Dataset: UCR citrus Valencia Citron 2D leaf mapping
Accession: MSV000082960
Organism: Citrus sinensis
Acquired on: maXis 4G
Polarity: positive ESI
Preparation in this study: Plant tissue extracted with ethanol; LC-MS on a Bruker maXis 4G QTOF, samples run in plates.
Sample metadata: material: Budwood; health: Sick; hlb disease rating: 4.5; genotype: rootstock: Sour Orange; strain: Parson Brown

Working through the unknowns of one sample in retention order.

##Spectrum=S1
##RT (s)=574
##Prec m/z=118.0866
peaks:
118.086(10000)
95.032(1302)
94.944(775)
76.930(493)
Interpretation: The ion is C5H12NO2+. This scan alone may not settle the call.

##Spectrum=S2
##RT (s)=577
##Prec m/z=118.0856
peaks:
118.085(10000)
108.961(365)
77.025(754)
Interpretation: The ion is C5H12NO2+. This scan alone may not settle the call.

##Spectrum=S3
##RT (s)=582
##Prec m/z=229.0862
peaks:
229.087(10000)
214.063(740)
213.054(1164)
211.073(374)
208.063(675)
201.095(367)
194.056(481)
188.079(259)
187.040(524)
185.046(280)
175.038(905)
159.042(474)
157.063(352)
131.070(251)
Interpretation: The ion is C14H13O3+.

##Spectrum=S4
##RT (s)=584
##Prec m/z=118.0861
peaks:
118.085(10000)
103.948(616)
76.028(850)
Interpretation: The ion is C5H12NO2+. This scan alone may not settle the call.

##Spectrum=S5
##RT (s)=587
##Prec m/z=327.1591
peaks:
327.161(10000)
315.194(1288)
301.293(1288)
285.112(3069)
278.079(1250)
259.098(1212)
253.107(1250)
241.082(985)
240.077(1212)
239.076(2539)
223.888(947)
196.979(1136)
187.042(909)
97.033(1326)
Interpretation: Ion formula probably C20H23O4+.

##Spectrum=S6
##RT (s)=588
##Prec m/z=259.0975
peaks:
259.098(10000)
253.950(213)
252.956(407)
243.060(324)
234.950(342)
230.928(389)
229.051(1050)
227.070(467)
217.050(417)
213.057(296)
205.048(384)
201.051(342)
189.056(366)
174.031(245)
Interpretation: Ion formula probably C15H15O4+. Possibly formed in the source.

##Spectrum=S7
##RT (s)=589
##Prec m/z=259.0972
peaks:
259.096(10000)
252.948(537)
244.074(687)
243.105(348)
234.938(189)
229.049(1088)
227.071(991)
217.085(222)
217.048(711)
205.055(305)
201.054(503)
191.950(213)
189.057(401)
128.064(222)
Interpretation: The ion is C15H15O4+. Possibly formed in the source.

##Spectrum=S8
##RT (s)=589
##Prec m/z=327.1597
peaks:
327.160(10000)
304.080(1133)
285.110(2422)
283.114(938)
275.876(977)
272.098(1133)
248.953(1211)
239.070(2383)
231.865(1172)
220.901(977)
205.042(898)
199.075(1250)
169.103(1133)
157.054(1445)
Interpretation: Ion formula probably C20H23O4+.

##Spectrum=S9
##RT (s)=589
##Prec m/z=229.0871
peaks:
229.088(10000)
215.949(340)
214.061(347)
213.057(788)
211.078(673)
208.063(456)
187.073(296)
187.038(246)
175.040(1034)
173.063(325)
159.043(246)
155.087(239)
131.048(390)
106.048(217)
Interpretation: Ion formula probably C14H13O3+.

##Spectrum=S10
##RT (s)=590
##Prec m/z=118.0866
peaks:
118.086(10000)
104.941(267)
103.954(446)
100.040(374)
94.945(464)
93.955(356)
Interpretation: Ion formula probably C5H12NO2+.

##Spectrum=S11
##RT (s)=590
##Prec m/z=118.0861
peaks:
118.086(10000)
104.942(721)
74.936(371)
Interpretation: The ion is C5H12NO2+. This scan alone may not settle the call.

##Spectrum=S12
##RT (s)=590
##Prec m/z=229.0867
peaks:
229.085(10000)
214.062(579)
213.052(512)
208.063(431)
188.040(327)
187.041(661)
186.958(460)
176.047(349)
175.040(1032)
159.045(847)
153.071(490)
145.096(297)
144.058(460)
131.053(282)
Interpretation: The ion is C14H13O3+.

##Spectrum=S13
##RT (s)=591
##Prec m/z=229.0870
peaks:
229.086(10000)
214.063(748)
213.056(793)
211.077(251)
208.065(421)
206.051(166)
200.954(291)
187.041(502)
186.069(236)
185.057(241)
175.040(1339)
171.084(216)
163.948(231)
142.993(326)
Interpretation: Ion formula probably C14H13O3+.

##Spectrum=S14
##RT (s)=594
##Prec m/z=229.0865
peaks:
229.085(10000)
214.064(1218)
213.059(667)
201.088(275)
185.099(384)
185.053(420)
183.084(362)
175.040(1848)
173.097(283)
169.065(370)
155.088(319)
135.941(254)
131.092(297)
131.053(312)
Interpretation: The ion is C14H13O3+.

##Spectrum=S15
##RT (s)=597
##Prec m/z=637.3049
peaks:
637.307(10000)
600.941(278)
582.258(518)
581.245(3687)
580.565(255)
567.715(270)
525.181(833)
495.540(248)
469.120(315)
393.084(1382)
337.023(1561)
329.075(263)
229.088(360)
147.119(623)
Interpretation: Ion formula probably C23H46N6NaO13+.
